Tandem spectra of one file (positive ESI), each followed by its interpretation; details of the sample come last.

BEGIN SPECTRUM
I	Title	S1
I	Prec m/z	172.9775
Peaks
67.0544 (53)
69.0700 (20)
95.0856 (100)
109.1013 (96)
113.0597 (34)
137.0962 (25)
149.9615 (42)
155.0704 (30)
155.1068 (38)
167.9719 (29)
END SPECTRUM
No annotation. RT 15.2 min.

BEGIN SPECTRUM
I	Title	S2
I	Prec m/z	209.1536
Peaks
95.0855 (23) <C7H11+>
107.0854 (18) <C8H11+>
121.1011 (17) <C9H13+ loss of C4H8O2>
135.1169 (24) <C10H15+ loss of C3H6O2>
149.1326 (18) <C11H17+ loss of C2H4O2>
153.0912 (20) <C9H13O2+ loss of C4H8>
173.1323 (15) <C13H17+ loss of 2 H2O>
191.1431 (23) <C13H19O+ loss of H2O>
191.1793 (25)
209.1536 (100) <precursor>
END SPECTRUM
Composition C13H21O2+; not identified further. Confidence 1.00. RT 15.2 min.

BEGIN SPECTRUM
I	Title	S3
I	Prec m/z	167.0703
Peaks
93.0699 (46) <C7H9+ loss of C2H2O3>
97.0285 (36) <C5H5O2+ loss of C4H6O>
107.0856 (99)
109.0649 (38) <C7H9O+ loss of C2H2O2>
111.0206 (49)
121.1012 (100)
139.0753 (52) <C8H11O2+ loss of CO>
149.0963 (76)
149.1327 (57)
167.0700 (50) <precursor>
END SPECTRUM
Ion C9H11O3+, likely [M+H]+ of C9H10O3; structure open. Confidence 0.79. RT 15.2 min.
Structure candidates for C9H10O3 [M+H]+, most likely first: 3-phenyllactic acid, O=C(O)C(O)Cc1ccccc1 0.05 | COC(C(=O)O)c1ccccc1 0.05 | not listed 0.90

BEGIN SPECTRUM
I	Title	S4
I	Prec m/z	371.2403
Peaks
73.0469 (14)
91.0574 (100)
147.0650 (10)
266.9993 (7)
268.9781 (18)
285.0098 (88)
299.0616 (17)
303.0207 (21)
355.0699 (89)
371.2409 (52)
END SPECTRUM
Likely siloxane background ion. Confidence 0.95. RT 15.4 min.

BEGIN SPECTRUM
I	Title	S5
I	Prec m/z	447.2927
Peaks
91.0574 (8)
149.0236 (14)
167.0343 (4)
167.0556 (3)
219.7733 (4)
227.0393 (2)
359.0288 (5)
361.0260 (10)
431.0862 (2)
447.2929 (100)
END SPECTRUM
Tentative composition C21H44NaO8+. This ion alone may not settle the call. RT 15.5 min.

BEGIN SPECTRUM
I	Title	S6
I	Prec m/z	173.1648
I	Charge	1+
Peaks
57.0702 (21) <C4H9+>
67.0543 (35) <C5H7+>
95.0856 (57) <C7H11+ loss of C2H10N2O>
109.1012 (76) <C8H13+ loss of CH8N2O>
113.0597 (25)
130.1591 (54) <C8H20N+ loss of HNCO>
149.9616 (30)
155.1068 (26)
167.9720 (27)
173.1650 (100) <precursor>
END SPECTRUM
Ion C9H21N2O+, likely [M+H]+ of C9H20N2O; structure open. Confidence 0.81. RT 15.6 min.

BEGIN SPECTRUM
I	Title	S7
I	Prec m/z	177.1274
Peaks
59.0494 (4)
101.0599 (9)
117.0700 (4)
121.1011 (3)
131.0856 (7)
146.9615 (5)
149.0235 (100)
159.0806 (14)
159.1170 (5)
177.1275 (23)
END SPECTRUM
Tentative composition C12H17O+. May be an in-source fragment. Some main peaks are unassigned, so the spectrum may be mixed. RT 15.6 min.

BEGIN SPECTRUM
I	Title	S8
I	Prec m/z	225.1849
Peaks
95.0856 (16) <C7H11+>
105.0336 (14)
109.1012 (18) <C8H13+>
119.0493 (18)
155.0704 (21)
169.0863 (14)
189.1638 (14) <C14H21+ loss of 2 H2O>
207.1378 (13)
207.1745 (17) <C14H23O+ loss of H2O>
225.1851 (100) <precursor>
END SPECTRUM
Composition C14H25O2+; not identified further. Confidence 0.96. RT 15.8 min.

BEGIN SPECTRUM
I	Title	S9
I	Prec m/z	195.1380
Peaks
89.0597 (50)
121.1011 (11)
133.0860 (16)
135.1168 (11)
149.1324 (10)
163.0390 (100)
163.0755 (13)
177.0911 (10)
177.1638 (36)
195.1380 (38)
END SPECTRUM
Composition C12H19O2+; not identified further. RT 15.8 min.

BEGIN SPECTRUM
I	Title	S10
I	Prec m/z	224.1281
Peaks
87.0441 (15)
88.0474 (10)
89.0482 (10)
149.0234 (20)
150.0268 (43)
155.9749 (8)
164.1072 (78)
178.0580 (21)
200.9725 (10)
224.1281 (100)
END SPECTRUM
Tentative composition C12H18NO3+. RT 15.9 min.

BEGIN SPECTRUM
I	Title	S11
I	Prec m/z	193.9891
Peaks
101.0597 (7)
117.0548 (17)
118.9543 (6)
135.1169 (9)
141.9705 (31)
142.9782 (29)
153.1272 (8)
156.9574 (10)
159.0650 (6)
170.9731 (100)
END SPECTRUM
Likely inorganic or metal-containing ion. Confidence 0.80. RT 16.0 min.

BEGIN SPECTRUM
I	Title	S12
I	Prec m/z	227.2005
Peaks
69.0699 (94) <C5H9+>
83.0855 (88) <C6H11+>
93.0699 (77) <C7H9+>
97.1011 (77) <C7H13+>
109.1012 (62) <C8H13+>
135.1168 (95)
149.1320 (99) <C11H17+ loss of C3H10O2>
153.1274 (91) <C10H17O+ loss of C4H10O>
191.1798 (64) <C14H23+ loss of 2 H2O>
209.1536 (100)
END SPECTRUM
Ion C14H27O2+, likely [M+H]+ of C14H26O2; structure open. Confidence 0.85. RT 16.0 min.

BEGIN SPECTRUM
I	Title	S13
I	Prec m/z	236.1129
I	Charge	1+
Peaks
80.9778 (5)
83.9831 (4)
101.0598 (7) <C5H9O2+>
117.0547 (5) <C5H9O3+>
129.9827 (3)
142.8886 (4)
159.0654 (100) <C7H11O4+ loss of C2H7NO2>
180.1100 (11)
181.1465 (4)
209.9132 (4)
END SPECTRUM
Tentatively triacetin, CC(=O)OCC(COC(C)=O)OC(C)=O or a related isomer (C9H14O6, [M+NH4]+). Confidence 0.62. RT 16.2 min.
Structure candidates for C9H14O6 [M+NH4]+, most likely first: triacetin, CC(=O)OCC(COC(C)=O)OC(C)=O 0.38 | 1,1-diacetyloxypropan-2-yl acetate, CC(=O)OC(C)C(OC(C)=O)OC(C)=O 0.08 | not listed 0.54

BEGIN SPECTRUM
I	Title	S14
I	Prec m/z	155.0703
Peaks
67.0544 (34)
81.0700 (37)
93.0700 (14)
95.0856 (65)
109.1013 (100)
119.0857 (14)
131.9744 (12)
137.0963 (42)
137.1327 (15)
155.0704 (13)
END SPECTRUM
Ion C8H11O3+, likely [M+H]+ of C8H10O3; structure open. RT 16.3 min.

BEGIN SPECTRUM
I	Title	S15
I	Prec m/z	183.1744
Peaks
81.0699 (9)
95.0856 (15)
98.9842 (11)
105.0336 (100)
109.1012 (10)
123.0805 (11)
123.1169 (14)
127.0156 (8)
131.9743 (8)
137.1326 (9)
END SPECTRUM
Ion C12H23O+, likely [M+H]+ of C12H22O; structure open. Some main peaks are unassigned, so the spectrum may be mixed. RT 16.3 min.

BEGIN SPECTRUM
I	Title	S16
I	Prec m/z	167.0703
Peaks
93.0700 (39) <C7H9+ loss of C2H2O3>
97.0285 (33) <C5H5O2+ loss of C4H6O>
107.0856 (95)
109.1013 (29)
111.0207 (44)
121.1012 (100)
139.0755 (44) <C8H11O2+ loss of CO>
149.0962 (71)
149.1326 (57)
167.0701 (52) <precursor>
END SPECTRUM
Ion C9H11O3+, likely [M+H]+ of C9H10O3; structure open. Confidence 0.79. RT 16.3 min.
Structure candidates for C9H10O3 [M+H]+, most likely first: 3-phenyllactic acid, O=C(O)C(O)Cc1ccccc1 0.05 | COC(C(=O)O)c1ccccc1 0.05 | not listed 0.90

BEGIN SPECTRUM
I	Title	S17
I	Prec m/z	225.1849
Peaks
57.0702 (14) <C4H9+>
95.0857 (15) <C7H11+>
105.0338 (17)
105.0699 (13) <C8H9+>
109.0648 (13) <C7H9O+>
109.1014 (17) <C8H13+>
121.0649 (17) <C8H9O+>
155.0703 (24)
207.1377 (13)
225.1851 (100) <precursor>
END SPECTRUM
Composition C14H25O2+; not identified further. Confidence 1.00. RT 16.5 min.

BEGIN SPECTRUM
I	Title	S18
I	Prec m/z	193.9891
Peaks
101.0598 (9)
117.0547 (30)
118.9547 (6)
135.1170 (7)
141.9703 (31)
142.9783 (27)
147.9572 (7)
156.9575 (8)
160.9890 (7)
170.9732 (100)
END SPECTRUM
Likely inorganic or metal-containing ion. Confidence 0.80. RT 16.5 min.

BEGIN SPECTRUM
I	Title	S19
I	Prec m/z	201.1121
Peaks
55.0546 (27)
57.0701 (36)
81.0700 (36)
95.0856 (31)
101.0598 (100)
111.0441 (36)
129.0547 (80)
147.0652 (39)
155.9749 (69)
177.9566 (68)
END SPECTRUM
Possibly a dimer of the ion at 101.0598. Neutral losses: C6H10O4 to 55.0546. Low-mass fragments fit 147.0652 C6H11O4+, 129.0547 C6H9O3+, 111.0441 C6H7O2+, 101.0598 C5H9O2+, 95.0856 C7H11+, 81.0700 C6H9+, 57.0701 C4H9+, 55.0546 C4H7+. RT 16.6 min.

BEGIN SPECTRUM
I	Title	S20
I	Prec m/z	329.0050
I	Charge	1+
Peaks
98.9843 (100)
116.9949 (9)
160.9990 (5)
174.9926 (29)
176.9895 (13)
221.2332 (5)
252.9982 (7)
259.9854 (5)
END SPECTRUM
Tentative composition C9H19Cl3O4P+. Likely class: Organic phosphoric acids and derivatives. What was isolated is the M+2 isotope of that ion. Confidence 0.85. RT 16.6 min.

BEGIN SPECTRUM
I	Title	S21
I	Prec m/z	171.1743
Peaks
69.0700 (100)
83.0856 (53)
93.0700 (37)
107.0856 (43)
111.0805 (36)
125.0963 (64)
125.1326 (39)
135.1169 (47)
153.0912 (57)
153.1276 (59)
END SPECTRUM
Ion C11H23O+, likely [M+H]+ of C11H22O; structure open. RT 16.8 min.

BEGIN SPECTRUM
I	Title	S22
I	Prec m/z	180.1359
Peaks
55.0546 (14) <C4H7+>
57.0702 (21) <C4H9+>
83.0856 (11) <C6H11+ loss of C3H8NNaO>
89.0598 (89)
101.0963 (57) <C6H13O+ loss of C3H6NNa>
107.0704 (100)
162.0997 (8)
163.0754 (5)
163.1330 (87)
180.1377 (7) <precursor>
END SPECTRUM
Ion C9H19NNaO+, likely [M+Na]+ of C9H19NO; structure open. This ion alone may not settle the call. Confidence 0.82. RT 16.8 min.

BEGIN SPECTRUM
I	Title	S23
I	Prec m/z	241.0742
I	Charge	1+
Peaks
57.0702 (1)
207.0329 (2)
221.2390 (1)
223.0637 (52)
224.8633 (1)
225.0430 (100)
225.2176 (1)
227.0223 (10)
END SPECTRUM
Likely siloxane background ion. Confidence 0.95. RT 16.9 min.

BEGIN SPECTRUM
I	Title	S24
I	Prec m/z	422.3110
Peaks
90.0385 (4)
100.9659 (4)
101.0951 (4)
113.0964 (7) <C7H13O+>
135.0806 (100) <C9H11O+>
179.1069 (8) <C11H15O2+>
277.2164 (22) <C18H29O2+>
295.2274 (11) <C18H31O3+>
369.2637 (12) <C21H37O5+ loss of 2 H2O + NH3>
387.2752 (10) <C21H39O6+ loss of H2O + NH3>
END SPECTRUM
Tentative composition C21H44NO7+. This ion alone may not settle the call. Confidence 0.85. RT 17.0 min.

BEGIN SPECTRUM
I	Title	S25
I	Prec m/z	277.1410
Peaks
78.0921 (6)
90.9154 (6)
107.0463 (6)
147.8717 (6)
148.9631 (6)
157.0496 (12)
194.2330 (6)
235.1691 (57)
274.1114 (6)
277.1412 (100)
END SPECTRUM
Composition C14H22NaO4+; not identified further. This ion alone may not settle the call. RT 17.2 min.

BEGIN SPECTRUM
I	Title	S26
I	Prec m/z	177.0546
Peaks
101.0598 (11)
117.0699 (4)
121.1012 (3)
131.0857 (11)
135.0805 (2)
146.9616 (4)
149.0235 (100) <C8H5O3+ loss of C2H4>
159.0805 (14)
159.1172 (4)
177.0544 (5) <precursor>
END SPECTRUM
Tentatively Monoethyl phthalate, CCOC(=O)c1ccccc1C(=O)O or a related isomer (C10H10O4, [M+H-H2O]+). Confidence 0.61. RT 17.3 min.
Structure candidates for C10H10O4 [M+H-H2O]+, most likely first: Monoethyl phthalate, CCOC(=O)c1ccccc1C(=O)O 0.27 | not listed 0.73

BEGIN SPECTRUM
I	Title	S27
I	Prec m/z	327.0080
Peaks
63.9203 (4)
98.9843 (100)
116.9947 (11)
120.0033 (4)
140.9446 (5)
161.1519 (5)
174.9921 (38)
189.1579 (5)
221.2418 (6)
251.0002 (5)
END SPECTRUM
Tentative composition C9H19Cl3O4P+. Likely class: Organic phosphoric acids and derivatives. Confidence 0.88. RT 17.3 min.
Structure candidates for C9H18Cl3O4P [M+H]+, most likely first: Tris(1-chloro-2-propyl)phosphate, CC(CCl)OP(=O)(OC(C)CCl)OC(C)CCl 0.30 | Tris(2-chloropropyl) phosphate, CC(Cl)COP(=O)(OCC(C)Cl)OCC(C)Cl 0.04 | not listed 0.66

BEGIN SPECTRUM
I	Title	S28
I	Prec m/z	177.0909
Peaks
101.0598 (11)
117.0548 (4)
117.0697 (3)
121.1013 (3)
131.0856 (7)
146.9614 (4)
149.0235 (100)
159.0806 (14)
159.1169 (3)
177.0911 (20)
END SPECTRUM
Composition C11H13O2+; not identified further. Some main peaks are unassigned, so the spectrum may be mixed. RT 17.4 min.

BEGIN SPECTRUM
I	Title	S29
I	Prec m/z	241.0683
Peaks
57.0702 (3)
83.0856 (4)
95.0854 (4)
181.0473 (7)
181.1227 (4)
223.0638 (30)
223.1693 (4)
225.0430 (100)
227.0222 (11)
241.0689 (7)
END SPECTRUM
Likely siloxane background ion. Confidence 0.95. RT 17.4 min.

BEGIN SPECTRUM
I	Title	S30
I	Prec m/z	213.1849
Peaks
69.0700 (67) <C5H9+>
83.0855 (60) <C6H11+>
95.0854 (46) <C7H11+>
97.1013 (79) <C7H13+>
107.0855 (49) <C8H11+>
121.1013 (46)
139.0753 (45)
177.1638 (51) <C13H21+ loss of 2 H2O>
195.1382 (100)
213.1849 (54) <precursor>
END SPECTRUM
Ion C13H25O2+, likely [M+H]+ of C13H24O2; structure open. Confidence 0.82. RT 17.4 min.

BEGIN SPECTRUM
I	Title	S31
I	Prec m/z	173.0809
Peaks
67.0544 (45) <C5H7+>
95.0856 (74) <C7H11+ loss of CH2O4>
109.1013 (100)
113.0598 (26) <C6H9O2+ loss of C2H4O2>
137.0963 (22)
149.9617 (31)
155.0704 (27) <C8H11O3+ loss of H2O>
155.1068 (37)
167.9721 (27)
173.0796 (77) <precursor>
END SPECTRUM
Composition C8H13O4+; not identified further. Confidence 0.99. RT 17.5 min.

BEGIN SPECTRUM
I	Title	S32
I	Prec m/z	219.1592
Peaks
53.0389 (9) <C4H5+>
57.0338 (4) <C3H5O+>
57.0702 (3)
77.0388 (5) <C6H5+>
95.0492 (55) <C6H7O+>
101.0598 (85) <C5H9O2+>
105.0449 (18)
141.0006 (100)
201.1639 (3)
203.1431 (4)
END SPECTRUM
Ion C11H23O4+, likely [M+H]+ of C11H22O4; structure open. Confidence 0.93. RT 17.5 min.

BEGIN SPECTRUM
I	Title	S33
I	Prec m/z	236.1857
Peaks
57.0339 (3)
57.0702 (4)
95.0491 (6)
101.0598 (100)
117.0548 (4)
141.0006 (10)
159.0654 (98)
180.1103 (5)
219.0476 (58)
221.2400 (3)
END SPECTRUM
Composition C11H26NO4+; not identified further. This ion alone may not settle the call. RT 17.5 min.

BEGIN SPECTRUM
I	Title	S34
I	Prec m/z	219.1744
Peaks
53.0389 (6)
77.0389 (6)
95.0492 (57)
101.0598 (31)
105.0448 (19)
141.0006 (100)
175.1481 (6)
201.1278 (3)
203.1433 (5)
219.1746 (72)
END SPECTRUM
Tentative composition C15H23O+. RT 17.6 min.

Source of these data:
Instrument: Q Exactive HF
Run type: blank
Method: positive mode LC-MS/MS, Q Exactive HF
Title: DOM Interlab-LCMS 2021 - Lab24
Keywords: InterLab Study, DOM
Accession: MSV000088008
